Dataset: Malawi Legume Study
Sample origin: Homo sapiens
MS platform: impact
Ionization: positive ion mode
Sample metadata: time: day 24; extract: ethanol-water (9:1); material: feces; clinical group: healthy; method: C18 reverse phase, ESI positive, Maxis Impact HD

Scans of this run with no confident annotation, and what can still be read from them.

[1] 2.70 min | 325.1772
83.088/13
84.090/2
89.049/1
126.092/100 C7H12NO+
127.091/3
136.077/7 C8H10NO+
137.060/3
164.073/9
165.056/5 C9H9O3+
166.057/2
175.158/1
182.083/24
183.069/5
200.093/20 C9H14NO4+
201.095/2
202.102/1
203.076/1
220.031/1
230.796/1
263.127/1
270.189/1
287.072/1
290.142/1
301.106/2
308.094/1
308.151/9 C16H22NO5+
309.159/1
325.175/17 precursor
Call: Ion formula probably C16H25N2O5+.

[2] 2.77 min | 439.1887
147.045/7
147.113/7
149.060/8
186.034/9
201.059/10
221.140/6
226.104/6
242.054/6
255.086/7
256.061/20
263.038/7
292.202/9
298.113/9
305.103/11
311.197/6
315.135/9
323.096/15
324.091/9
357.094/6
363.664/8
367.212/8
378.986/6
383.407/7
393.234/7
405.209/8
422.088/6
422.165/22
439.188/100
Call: Ion formula probably C24H27N2O6+. This scan alone may not settle the call.

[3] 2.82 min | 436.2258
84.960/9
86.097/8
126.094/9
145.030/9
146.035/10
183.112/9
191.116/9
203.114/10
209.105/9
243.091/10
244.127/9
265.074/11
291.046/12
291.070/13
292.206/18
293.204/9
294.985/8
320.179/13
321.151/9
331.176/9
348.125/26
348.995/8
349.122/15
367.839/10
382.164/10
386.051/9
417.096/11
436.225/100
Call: Ion formula probably C25H30N3O4+. This scan alone may not settle the call.

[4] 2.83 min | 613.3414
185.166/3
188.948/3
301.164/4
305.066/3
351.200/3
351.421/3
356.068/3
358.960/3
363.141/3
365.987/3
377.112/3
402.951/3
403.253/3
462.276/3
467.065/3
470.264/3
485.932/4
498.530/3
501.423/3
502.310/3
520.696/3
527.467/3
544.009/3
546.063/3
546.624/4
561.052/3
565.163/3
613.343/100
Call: Ion formula probably C26H54NaO14+. Another ion of the same compound would help confirm this.

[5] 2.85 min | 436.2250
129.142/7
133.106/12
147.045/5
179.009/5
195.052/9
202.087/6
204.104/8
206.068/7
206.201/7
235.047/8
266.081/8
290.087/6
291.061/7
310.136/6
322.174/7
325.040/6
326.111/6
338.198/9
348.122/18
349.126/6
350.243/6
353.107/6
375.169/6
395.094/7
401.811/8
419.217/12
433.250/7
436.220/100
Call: Ion formula probably C25H30N3O4+. This scan alone may not settle the call.

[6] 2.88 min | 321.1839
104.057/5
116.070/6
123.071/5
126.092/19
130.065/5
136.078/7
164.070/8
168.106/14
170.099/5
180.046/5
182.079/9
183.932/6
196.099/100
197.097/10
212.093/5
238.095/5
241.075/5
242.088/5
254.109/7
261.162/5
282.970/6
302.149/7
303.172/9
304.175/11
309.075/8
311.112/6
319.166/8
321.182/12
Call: Ion formula probably C17H25N2O4+. This scan alone may not settle the call. Some main peaks are unassigned, so the spectrum may be mixed.

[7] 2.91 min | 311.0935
107.052/14
113.077/5
119.052/8
126.094/16
143.048/7 C10H7O+
145.065/8 C10H9O+
167.088/7
189.068/6
201.072/10
210.069/7
218.074/9
219.085/12
220.081/7
221.098/8
237.089/10 C16H13O2+
237.124/7
247.077/100 C17H11O2+
248.080/24
249.090/10 C17H13O2+
263.075/8
265.087/48 C17H13O3+
266.086/9
267.109/6
291.173/6
293.081/18 C18H13O4+
294.082/8
309.180/7
311.093/64 precursor
Call: Ion formula probably C18H15O5+.

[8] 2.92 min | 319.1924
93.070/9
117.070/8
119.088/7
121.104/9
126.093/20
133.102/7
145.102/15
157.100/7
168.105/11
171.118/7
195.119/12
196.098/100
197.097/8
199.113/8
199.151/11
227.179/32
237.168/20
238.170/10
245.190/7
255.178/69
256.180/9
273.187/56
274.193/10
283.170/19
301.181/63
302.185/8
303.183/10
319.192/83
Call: Ion formula probably C19H27O4+.

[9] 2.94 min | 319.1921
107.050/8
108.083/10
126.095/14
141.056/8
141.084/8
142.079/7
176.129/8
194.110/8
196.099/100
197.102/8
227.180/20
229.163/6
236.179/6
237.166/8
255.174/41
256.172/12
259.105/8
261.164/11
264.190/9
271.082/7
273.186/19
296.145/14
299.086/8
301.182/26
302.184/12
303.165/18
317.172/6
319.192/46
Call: Ion formula probably C19H27O4+. Some main peaks are unassigned, so the spectrum may be mixed.

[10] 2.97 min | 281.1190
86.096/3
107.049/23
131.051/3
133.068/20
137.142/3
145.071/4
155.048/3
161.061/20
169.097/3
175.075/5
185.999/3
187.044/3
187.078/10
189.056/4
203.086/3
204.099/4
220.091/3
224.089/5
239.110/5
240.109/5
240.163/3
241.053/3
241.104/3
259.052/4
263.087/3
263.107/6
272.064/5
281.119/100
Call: Neutral losses: H2O to 263.107.

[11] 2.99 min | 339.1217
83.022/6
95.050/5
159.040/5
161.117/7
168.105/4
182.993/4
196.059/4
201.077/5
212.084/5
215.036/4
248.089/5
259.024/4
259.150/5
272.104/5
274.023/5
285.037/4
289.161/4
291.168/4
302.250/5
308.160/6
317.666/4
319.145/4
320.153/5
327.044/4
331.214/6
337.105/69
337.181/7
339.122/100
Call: Ion formula C18H20NaO5+; adduct and structure open. Another ion of the same compound would help confirm this.

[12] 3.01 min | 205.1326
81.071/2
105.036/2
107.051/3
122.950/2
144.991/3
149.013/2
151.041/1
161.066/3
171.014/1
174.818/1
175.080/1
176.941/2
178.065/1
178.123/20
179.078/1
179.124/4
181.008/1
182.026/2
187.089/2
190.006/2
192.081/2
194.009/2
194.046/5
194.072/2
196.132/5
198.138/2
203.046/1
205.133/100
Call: Ion formula C10H18N2NaO+; adduct and structure open. This scan alone may not settle the call.

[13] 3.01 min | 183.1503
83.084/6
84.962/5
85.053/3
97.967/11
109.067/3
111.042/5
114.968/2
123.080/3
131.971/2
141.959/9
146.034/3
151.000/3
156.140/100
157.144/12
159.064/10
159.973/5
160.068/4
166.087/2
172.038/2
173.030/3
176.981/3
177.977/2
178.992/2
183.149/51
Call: Ion formula C10H19N2O+; adduct and structure open. This scan alone may not settle the call. Some main peaks are unassigned, so the spectrum may be mixed.

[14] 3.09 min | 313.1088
126.094/3
146.070/3
149.062/8
179.079/4
182.078/4
189.074/3
193.101/3
207.082/7
208.090/3
210.069/10
211.080/6
221.098/7 C16H13O+
225.094/23
231.081/3
249.093/8 C17H13O2+
250.094/3
253.087/12 C16H13O3+
254.090/11
267.105/40
268.102/4
271.097/7 C16H15O4+
272.097/3
277.090/8
295.097/100 C18H15O4+
296.097/29
297.087/6
311.144/3
313.108/6 precursor
Call: Ion C18H17O5+, likely [M+H]+ of C18H16O5; structure open. This scan alone may not settle the call.

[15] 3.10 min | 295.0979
91.055/5 C7H7+
117.074/8
131.085/5 C10H11+
145.072/5
164.025/5
175.060/5
178.077/7
179.087/11 C14H11+
182.081/4
187.980/4
193.096/4
203.085/5 C16H11+
205.067/6
207.087/9
210.066/5
211.075/5 C14H11O2+
221.097/12 C16H13O+
225.097/7
226.099/5
239.105/5 C16H15O2+
249.094/32
250.102/5
253.089/16
267.102/46 C17H15O3+
269.113/5
277.085/12 C18H13O3+
293.153/4
295.096/100 precursor
Call: Ion C18H15O4+, likely [M+H]+ of C18H14O4; structure open.
Possible structures for C18H14O4 [M+H]+ (probability): HMTQ, C=C1c2ccc3c(c2CCC1O)C(=O)C(=O)c1c(C)coc1-3, p=5% | 9-acetyl-10-hydroxy-2,3-dimethylanthracene-1,4-dione, CC(=O)c1c2c(c(O)c3ccccc13)C(=O)C(C)=C(C)C2=O, p=4% | CC1=CCCc2c1ccc1c2C(=O)C(=O)c2c(CO)coc2-1, p=3% | none of these, p=88%

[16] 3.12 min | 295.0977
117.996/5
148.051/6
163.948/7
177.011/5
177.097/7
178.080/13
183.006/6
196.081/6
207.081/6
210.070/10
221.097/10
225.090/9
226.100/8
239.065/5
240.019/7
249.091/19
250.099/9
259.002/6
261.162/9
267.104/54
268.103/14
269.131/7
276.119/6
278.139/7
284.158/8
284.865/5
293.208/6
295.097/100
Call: Ion formula probably C18H15O4+.

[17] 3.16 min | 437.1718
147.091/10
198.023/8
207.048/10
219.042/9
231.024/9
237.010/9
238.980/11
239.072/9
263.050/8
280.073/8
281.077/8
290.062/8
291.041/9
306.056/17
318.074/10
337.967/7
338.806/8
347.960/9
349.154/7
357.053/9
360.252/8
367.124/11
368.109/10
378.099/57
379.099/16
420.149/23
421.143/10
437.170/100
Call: Ion formula probably C24H25N2O6+. This scan alone may not settle the call.

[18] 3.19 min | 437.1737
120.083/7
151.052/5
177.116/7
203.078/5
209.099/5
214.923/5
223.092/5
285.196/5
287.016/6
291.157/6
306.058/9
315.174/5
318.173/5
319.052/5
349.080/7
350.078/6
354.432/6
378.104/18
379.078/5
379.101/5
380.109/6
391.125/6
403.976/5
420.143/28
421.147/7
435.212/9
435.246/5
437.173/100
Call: Ion formula probably C24H25N2O6+. This scan alone may not settle the call.

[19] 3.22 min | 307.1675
122.061/28 C7H8NO+
126.092/10 C7H12NO+
138.089/9
140.112/17
150.057/8
159.123/8
164.071/13 C9H10NO2+
166.159/9 C11H20N+
187.122/7 C12H15N2+
202.129/8
215.104/7 C9H15N2O4+
217.142/10
220.051/8
230.116/9
234.185/7
244.132/12 C15H18NO2+
263.162/7
272.134/21
275.037/7
278.955/9
285.058/10
289.154/100 C16H21N2O3+
290.155/33
291.140/8
292.148/11
301.041/7
305.195/10
307.165/59 precursor
Call: Ion C16H23N2O4+, likely [M+H]+ of C16H22N2O4; structure open. This scan alone may not settle the call.
